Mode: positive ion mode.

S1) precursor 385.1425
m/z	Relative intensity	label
162.055	384	C9H8NO2+
179.016	723	C9H7O2S+
181.084	6738	C10H13O3+
191.071	394
194.038	2106	C10H10O2S+•
196.058	879
204.023	366
205.085	476	C12H13O3+
206.092	705
207.097	769	C7H15N2O5+
208.060	687	C10H10NO4+
208.105	375
210.039	998	C9H8NO5+
210.107	366
221.100	723	C9H17O6+
222.108	458
223.097	1465	C12H15O4+
225.059	1914	C14H11NS+•
227.074	980	C11H15O3S+
233.103	449
237.060	8871	C15H11NS+•
238.066	1337	C12H14O3S+•
248.100	613
294.070	357
296.092	375
314.107	2536	C17H18N2O2S+•
315.112	449
326.107	3049
327.107	668
338.120	394
383.092	769
383.134	384
385.144	9999	C17H25N2O6S+ precursor
Result: Ion formula probably C17H25N2O6S+. (p = 0.72). Observed at 1.7 min.

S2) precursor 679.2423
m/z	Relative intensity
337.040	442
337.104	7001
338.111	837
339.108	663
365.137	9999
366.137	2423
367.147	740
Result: Likely formula C35H34N8O5S ([M+H]+, ion C35H35N8O5S+). A better scan would help confirm this. (p = 0.72). Observed at 1.4 min.
Candidates for C35H34N8O5S [M+H]+, with the chance of each: 0.22 [C-]#[N+]C(=Cc1cc2c(s1)-c1ccc(N(C)CCOC(=O)NCc3ccc(COc4nc(N)nc5nc[nH]c45)cc3)cc1C2(C)C)C(=O)OC | 0.08 COC(=O)C(C#N)=Cc1cc2c(s1)-c1ccc(N(C)CCOC(=O)NCc3ccc(COc4nc(N)nc5nc[nH]c45)cc3)cc1C2(C)C | 0.70 other

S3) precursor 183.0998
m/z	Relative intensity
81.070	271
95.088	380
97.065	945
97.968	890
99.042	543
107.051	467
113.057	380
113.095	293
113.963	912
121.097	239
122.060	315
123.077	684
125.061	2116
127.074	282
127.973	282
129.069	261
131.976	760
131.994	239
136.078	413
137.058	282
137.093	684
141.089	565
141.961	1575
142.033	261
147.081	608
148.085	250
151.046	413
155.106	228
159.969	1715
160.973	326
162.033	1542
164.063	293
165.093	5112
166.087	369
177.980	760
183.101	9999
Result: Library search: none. No formula scored well. Mass differences fit C2H2O to 141.089, CH2O2 to 137.093. Small ions: 122.060 C7H8NO+, 97.065 C6H9O+. Observed at 1.6 min.

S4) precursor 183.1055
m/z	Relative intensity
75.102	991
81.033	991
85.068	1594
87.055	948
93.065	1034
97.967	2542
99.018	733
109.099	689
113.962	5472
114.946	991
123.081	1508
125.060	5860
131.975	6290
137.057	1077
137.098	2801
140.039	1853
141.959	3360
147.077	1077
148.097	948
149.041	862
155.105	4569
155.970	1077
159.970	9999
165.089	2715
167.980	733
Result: Reads as inorganic or metal-containing ion. A better scan would help confirm this. (p = 0.78). Observed at 1.5 min.

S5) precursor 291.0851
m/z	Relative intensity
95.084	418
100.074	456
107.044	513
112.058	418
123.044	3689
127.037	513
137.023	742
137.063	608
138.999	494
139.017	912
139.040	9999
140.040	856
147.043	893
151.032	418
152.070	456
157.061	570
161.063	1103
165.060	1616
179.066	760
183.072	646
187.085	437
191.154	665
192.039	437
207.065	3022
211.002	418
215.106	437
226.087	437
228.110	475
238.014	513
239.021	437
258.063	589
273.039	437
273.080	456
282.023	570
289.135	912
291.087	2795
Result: [M+H]+ of C15H14O6; best candidate, uncertain: epicatechin, Oc1cc(O)c2c(c1)OC(c1ccc(O)c(O)c1)C(O)C2. Observed at 1.5 min.

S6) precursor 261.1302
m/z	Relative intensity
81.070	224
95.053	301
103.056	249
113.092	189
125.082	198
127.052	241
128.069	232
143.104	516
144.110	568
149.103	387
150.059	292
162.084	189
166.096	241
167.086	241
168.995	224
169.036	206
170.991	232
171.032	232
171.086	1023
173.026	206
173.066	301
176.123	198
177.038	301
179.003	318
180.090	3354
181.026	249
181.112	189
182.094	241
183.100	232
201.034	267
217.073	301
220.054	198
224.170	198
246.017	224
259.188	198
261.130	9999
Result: Ion formula probably C10H22NaO6+. This ion alone may not settle the call. Observed at 0.9 min.

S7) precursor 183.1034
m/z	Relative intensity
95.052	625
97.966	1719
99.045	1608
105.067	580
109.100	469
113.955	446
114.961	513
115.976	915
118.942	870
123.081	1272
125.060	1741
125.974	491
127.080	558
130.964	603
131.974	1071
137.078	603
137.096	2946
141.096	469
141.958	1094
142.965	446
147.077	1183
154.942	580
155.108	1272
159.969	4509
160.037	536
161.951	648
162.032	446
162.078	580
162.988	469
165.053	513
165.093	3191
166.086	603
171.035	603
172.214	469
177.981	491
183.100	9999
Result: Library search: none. No formula scored well. Mass differences fit H2O to 165.093, CO to 155.108, C2H4O2 to 123.081. Small ions: 137.096 C9H13O+, 125.060 C7H9O2+, 99.045 C5H7O2+. Observed at 1.6 min.

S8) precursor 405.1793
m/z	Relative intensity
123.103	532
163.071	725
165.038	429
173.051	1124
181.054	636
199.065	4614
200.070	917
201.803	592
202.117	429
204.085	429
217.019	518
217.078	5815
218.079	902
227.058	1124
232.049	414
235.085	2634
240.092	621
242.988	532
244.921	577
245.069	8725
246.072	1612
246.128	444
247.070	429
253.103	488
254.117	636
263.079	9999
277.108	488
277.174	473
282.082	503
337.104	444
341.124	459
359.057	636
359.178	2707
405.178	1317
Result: Ion formula probably C24H25N2O4+. A better scan would help confirm this. Observed at 1.0 min.

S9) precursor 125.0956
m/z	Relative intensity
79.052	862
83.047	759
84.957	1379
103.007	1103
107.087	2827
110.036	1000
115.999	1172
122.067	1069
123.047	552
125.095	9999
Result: The ion is C8H13O+. A better scan would help confirm this. Observed at 0.9 min.

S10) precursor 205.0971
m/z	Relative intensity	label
87.050	418
105.022	431
106.041	418
117.084	405
125.095	483
130.069	405
132.081	535	C9H10N+ from *Cc1c[nH]c2ccccc12
143.072	744
144.082	705
146.059	2546	C9H8NO+
147.007	444
147.065	770
158.115	1162
168.029	470
171.966	457
181.914	418
188.071	9999	C11H10NO2+
189.071	614
Result: [M+H]+ of C11H12N2O2, probably Tryptophan, NC(Cc1c[nH]c2ccccc12)C(=O)O. Likely class: Indoles and derivatives. A better scan would help confirm this. (p = 0.79). Observed at 0.9 min.
Candidates for C11H12N2O2 [M+H]+, with the chance of each: 0.79 Tryptophan, NC(Cc1c[nH]c2ccccc12)C(=O)O | 0.21 other

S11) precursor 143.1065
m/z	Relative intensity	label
85.065	2095	C5H9O+
97.101	872	C7H13+
107.085	2148	C8H11+
125.095	5878	C8H13O+
126.097	454
143.106	9999	C8H15O2+ precursor
Result: Likely formula C8H14O2 ([M+H]+, ion C8H15O2+). (p = 0.78). Observed at 0.9 min.

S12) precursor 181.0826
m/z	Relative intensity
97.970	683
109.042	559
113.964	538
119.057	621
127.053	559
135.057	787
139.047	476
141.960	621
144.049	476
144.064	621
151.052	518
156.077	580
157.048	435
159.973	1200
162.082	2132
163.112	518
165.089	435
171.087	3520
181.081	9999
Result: Reads as inorganic or metal-containing ion. A better scan would help confirm this. (p = 0.60). Observed at 1.0 min.

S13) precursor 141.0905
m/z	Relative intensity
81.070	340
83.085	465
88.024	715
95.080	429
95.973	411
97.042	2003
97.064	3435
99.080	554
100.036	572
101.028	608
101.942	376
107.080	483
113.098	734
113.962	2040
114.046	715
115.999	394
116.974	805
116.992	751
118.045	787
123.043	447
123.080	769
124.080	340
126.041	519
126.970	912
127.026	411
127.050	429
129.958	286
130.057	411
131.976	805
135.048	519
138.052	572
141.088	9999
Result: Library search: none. No formula scored well. Mass differences fit H2O to 123.080, C2H2O to 99.080. Small ions: 99.080 C6H11O+, 83.085 C6H11+, 81.070 C6H9+. Observed at 1.1 min.

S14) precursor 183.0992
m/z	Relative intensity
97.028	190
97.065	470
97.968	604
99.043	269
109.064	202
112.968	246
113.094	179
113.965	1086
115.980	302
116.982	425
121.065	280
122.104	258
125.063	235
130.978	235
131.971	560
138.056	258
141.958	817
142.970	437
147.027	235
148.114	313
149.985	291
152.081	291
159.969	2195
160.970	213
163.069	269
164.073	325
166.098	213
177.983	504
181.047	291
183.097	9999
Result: Reads as inorganic or metal-containing ion. (p = 0.80). Observed at 0.9 min.

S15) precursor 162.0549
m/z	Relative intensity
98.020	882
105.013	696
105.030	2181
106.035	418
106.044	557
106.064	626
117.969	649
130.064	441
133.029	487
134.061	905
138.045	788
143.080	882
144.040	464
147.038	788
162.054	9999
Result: The ion is C9H8NO2+. Observed at 1.5 min.

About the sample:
Organism or sample type: Homo sapiens
Mass spectrometer: maXis
Material: feces
Dataset: Danone fermentation study
